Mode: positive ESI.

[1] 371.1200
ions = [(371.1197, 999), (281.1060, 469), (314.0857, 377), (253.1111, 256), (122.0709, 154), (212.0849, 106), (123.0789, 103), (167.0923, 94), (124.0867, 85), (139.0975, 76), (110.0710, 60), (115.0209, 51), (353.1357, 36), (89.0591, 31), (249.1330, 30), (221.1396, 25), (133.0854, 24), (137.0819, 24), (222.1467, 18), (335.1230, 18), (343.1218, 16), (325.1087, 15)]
Fragments with one fitting formula: 167.0923 C7H11N4O+, 139.0975 C6H11N4+, 137.0819 C6H9N4+, 133.0854 C6H13O3+, 124.0867 C6H10N3+, 122.0709 C6H8N3+, 110.0710 C5H8N3+, 89.0591 C4H9O2+. Formula: undetermined. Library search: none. Observed at 2.2 min.

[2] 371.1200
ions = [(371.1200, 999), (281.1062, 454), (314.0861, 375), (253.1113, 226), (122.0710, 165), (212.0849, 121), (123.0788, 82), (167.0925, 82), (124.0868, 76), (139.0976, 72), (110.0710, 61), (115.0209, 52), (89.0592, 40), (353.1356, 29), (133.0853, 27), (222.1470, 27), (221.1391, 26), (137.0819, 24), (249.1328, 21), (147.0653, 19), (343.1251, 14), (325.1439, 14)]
Fragments with one fitting formula: 167.0925 C7H11N4O+, 139.0976 C6H11N4+, 137.0819 C6H9N4+, 133.0853 C6H13O3+, 124.0868 C6H10N3+, 122.0710 C6H8N3+, 110.0710 C5H8N3+, 89.0592 C4H9O2+. Formula: undetermined. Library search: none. Observed at 2.2 min.

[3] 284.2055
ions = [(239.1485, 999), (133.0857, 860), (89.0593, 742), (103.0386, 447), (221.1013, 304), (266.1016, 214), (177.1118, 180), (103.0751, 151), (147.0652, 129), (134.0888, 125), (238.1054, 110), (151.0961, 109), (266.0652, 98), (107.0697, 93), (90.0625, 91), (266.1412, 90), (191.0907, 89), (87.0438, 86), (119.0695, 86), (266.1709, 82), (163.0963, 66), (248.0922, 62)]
C12H30NO6+; most likely C12H26O6 as [M+NH4]+. No structure assigned. Observed at 2.2 min.
Peak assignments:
- 87.0438: C4H7O2+
- 89.0593: C4H9O2+
- 103.0386: C4H7O3+
- 103.0751: C5H11O2+
- 107.0697: C4H11O3+
- 119.0695: C5H11O3+
- 133.0857: C6H13O3+
- 147.0652: C6H11O4+
- 151.0961: C6H15O4+
- 239.1485: C10H23O6+

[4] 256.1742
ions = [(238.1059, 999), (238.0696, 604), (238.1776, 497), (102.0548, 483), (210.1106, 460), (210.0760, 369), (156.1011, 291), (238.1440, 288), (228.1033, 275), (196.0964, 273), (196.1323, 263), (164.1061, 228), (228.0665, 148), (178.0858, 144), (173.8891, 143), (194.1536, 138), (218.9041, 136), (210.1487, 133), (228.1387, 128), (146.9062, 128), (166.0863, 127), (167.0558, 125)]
Formula: undetermined. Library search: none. Observed at 2.4 min.

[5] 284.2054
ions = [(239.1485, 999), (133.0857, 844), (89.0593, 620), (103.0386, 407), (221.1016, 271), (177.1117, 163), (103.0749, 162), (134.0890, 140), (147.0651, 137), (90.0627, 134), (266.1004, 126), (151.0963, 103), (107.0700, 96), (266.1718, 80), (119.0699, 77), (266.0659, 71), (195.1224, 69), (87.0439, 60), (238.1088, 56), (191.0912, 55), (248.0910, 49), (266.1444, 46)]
C12H30NO6+; most likely C12H26O6 as [M+NH4]+. No structure assigned. Observed at 2.4 min.
Peak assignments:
- 87.0439: C4H7O2+
- 89.0593: C4H9O2+
- 103.0386: C4H7O3+
- 103.0749: C5H11O2+
- 107.0700: C4H11O3+
- 119.0699: C5H11O3+
- 133.0857: C6H13O3+
- 147.0651: C6H11O4+
- 151.0963: C6H15O4+
- 195.1224: C8H19O5+
- 239.1485: C10H23O6+

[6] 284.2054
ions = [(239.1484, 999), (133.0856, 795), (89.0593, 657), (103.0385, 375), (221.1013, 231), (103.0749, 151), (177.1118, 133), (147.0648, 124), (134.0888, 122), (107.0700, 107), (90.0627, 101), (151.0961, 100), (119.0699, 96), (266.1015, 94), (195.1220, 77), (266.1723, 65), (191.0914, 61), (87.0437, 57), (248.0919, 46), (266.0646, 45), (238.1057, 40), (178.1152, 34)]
C12H30NO6+; most likely C12H26O6 as [M+NH4]+. No structure assigned. Observed at 2.4 min.
Peak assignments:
- 87.0437: C4H7O2+
- 89.0593: C4H9O2+
- 103.0385: C4H7O3+
- 103.0749: C5H11O2+
- 107.0700: C4H11O3+
- 119.0699: C5H11O3+
- 133.0856: C6H13O3+
- 147.0648: C6H11O4+
- 151.0961: C6H15O4+
- 195.1220: C8H19O5+
- 239.1484: C10H23O6+

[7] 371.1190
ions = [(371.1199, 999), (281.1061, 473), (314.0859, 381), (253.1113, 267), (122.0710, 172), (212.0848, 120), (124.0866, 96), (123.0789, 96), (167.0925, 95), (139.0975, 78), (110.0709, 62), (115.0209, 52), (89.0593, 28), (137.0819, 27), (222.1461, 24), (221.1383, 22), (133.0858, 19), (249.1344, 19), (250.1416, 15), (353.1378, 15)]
Fragments with one fitting formula: 167.0925 C7H11N4O+, 139.0975 C6H11N4+, 137.0819 C6H9N4+, 124.0866 C6H10N3+, 122.0710 C6H8N3+, 110.0709 C5H8N3+, 89.0593 C4H9O2+. Tentative formulas, best first: C15H23N4O3S2+ (score 0.19, explains 98%). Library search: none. Observed at 2.4 min.

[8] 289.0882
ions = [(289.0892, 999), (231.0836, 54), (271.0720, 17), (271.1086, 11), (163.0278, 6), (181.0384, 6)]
Best ion formula, uncertain: C10H18NaO8+. Observed at 2.5 min.
Peak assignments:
- 231.0836: C8H16NaO6+
- 289.0892: precursor

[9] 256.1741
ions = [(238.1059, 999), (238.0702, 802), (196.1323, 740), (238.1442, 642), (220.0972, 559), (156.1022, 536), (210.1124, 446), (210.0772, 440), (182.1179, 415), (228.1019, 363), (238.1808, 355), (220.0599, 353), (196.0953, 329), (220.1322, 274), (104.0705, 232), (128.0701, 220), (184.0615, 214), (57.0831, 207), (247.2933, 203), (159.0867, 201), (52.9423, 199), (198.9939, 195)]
Formula: undetermined. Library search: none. Observed at 2.5 min.

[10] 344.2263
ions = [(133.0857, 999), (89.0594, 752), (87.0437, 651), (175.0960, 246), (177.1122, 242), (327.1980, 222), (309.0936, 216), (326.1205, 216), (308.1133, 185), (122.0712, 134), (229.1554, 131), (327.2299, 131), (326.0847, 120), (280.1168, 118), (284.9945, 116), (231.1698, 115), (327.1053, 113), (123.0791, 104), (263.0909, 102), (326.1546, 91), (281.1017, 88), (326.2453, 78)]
[M+NH4]+ of C14H30O8; best candidate, uncertain: heptaethylene glycol, OCCOCCOCCOCCOCCOCCOCCO. Observed at 2.6 min.
Peak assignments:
- 87.0437: C4H7O2+
- 89.0594: C4H9O2+
- 123.0791: C8H11O+
- 133.0857: C6H13O3+
- 175.0960: C8H15O4+
- 177.1122: C8H17O4+
Structure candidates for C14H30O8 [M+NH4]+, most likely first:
- heptaethylene glycol, OCCOCCOCCOCCOCCOCCOCCO, p=0.53
- not listed, p=0.47

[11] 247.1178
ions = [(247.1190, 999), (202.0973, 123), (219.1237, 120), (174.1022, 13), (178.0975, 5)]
C12H15N4O2+; most likely C12H14N4O2 as [M+H]+. No structure assigned. Observed at 2.6 min.
Peak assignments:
- 174.1022: C10H12N3+
- 178.0975: C9H12N3O+
- 202.0973: C11H12N3O+
- 219.1237: C11H15N4O+
- 247.1190: precursor

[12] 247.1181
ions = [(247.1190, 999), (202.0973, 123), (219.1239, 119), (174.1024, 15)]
C12H15N4O2+; most likely C12H14N4O2 as [M+H]+. No structure assigned. Observed at 2.7 min.
Peak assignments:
- 174.1024: C10H12N3+
- 202.0973: C11H12N3O+
- 219.1239: C11H15N4O+
- 247.1190: precursor

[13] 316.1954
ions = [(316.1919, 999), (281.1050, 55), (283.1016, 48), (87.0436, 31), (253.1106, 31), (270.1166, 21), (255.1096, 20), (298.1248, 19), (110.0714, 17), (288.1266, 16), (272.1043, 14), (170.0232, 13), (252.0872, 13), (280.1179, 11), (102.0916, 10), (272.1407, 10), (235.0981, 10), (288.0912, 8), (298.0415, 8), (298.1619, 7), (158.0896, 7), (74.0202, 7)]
Fragments with one fitting formula: 102.0916 C5H12NO+, 87.0436 C4H7O2+. Formula: undetermined. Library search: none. Observed at 2.7 min.

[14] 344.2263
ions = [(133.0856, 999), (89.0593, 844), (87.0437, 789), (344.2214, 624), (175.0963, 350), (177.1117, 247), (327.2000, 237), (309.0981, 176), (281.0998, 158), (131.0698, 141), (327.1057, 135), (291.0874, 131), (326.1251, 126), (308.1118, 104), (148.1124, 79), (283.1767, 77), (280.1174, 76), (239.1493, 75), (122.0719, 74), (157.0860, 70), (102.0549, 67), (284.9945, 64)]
[M+NH4]+ of C14H30O8; best candidate, uncertain: heptaethylene glycol, OCCOCCOCCOCCOCCOCCOCCO. Observed at 2.8 min.
Peak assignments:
- 87.0437: C4H7O2+
- 89.0593: C4H9O2+
- 131.0698: C6H11O3+
- 133.0856: C6H13O3+
- 157.0860: C8H13O3+
- 175.0963: C8H15O4+
- 177.1117: C8H17O4+
- 327.2000: C14H31O8+
Structure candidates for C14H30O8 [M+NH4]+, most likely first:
- heptaethylene glycol, OCCOCCOCCOCCOCCOCCOCCO, p=0.54
- not listed, p=0.46

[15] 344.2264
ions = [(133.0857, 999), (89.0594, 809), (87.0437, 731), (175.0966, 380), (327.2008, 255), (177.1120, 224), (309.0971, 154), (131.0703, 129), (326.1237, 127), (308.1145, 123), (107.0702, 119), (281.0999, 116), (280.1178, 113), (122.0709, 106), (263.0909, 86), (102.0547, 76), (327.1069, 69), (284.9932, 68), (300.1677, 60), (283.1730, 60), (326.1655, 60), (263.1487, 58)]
[M+NH4]+ of C14H30O8; best candidate, uncertain: heptaethylene glycol, OCCOCCOCCOCCOCCOCCOCCO. Observed at 2.8 min.
Peak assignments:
- 87.0437: C4H7O2+
- 89.0594: C4H9O2+
- 107.0702: C4H11O3+
- 131.0703: C6H11O3+
- 133.0857: C6H13O3+
- 175.0966: C8H15O4+
- 177.1120: C8H17O4+
- 263.1487: C12H23O6+
- 327.2008: C14H31O8+
Structure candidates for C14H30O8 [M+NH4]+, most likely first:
- heptaethylene glycol, OCCOCCOCCOCCOCCOCCOCCO, p=0.54
- not listed, p=0.46

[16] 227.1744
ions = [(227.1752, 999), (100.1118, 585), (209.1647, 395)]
[M+H]+ of C12H22N2O2; best candidate, uncertain: 1,8-diazacyclotetradecane-2,7-dione, O=C1CCCCC(=O)NCCCCCCN1. Observed at 2.8 min.
Peak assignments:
- 100.1118: C6H14N+
- 209.1647: C12H21N2O+
- 227.1752: precursor
Structure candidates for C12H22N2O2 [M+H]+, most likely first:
- 1,8-diazacyclotetradecane-2,7-dione, O=C1CCCCC(=O)NCCCCCCN1, p=0.65
- not listed, p=0.35

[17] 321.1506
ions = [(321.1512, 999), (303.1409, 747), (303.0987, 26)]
Precursor loses H2O to 303.1409. Tentative formulas, best first: C12H26NaO8+ (score 0.59, explains 67%); C18H25O3S+ (score 0.25, explains 67%). The first would be C12H26O8 as [M+Na]+. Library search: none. Observed at 2.8 min.

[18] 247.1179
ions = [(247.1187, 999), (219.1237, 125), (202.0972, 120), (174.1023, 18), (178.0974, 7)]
C12H15N4O2+; most likely C12H14N4O2 as [M+H]+. No structure assigned. Observed at 2.8 min.
Peak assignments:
- 174.1023: C10H12N3+
- 178.0974: C9H12N3O+
- 202.0972: C11H12N3O+
- 219.1237: C11H15N4O+
- 247.1187: precursor

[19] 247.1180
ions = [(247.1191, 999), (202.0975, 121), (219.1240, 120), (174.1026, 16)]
C12H15N4O2+; most likely C12H14N4O2 as [M+H]+. No structure assigned. Observed at 2.9 min.
Peak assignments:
- 174.1026: C10H12N3+
- 202.0975: C11H12N3O+
- 219.1240: C11H15N4O+
- 247.1191: precursor

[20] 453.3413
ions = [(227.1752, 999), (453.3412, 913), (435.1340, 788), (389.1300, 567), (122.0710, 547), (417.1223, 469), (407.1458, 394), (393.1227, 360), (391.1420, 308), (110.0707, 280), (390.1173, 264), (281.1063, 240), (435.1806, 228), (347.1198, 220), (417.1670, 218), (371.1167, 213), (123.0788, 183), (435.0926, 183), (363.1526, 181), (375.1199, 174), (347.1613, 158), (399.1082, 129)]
Best ion formula, uncertain: C24H45N4O4+. This scan alone may not settle the call. Observed at 2.9 min.

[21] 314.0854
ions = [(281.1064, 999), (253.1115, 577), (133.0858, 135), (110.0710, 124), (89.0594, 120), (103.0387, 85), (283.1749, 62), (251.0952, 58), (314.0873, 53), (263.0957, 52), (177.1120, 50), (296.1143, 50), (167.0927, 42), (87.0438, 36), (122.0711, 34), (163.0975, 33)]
Fragments with one fitting formula: 133.0858 C6H13O3+, 110.0710 C5H8N3+, 103.0387 C4H7O3+, 89.0594 C4H9O2+. Formula: undetermined. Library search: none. Observed at 2.9 min.

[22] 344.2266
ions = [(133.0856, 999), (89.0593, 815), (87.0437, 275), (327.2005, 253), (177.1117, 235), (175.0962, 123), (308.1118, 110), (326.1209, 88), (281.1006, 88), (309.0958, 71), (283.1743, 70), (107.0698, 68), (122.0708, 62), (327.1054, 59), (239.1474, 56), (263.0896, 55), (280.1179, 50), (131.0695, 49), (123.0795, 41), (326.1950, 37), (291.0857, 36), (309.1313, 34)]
[M+NH4]+ of C14H30O8; best candidate, uncertain: heptaethylene glycol, OCCOCCOCCOCCOCCOCCOCCO. Observed at 3.0 min.
Peak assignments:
- 87.0437: C4H7O2+
- 89.0593: C4H9O2+
- 107.0698: C4H11O3+
- 123.0795: C8H11O+
- 131.0695: C6H11O3+
- 133.0856: C6H13O3+
- 175.0962: C8H15O4+
- 177.1117: C8H17O4+
- 239.1474: C10H23O6+
- 283.1743: C12H27O7+
- 327.2005: C14H31O8+
Structure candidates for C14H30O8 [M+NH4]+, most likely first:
- heptaethylene glycol, OCCOCCOCCOCCOCCOCCOCCO, p=0.55
- not listed, p=0.45

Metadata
Source given for the study: environmental samples
Mass spectrometer: LTQ Orbitrap Elite
Material: bulk seawater dissolved organic matter
Extract: solid phase extraction, PPL 200 mg
Title: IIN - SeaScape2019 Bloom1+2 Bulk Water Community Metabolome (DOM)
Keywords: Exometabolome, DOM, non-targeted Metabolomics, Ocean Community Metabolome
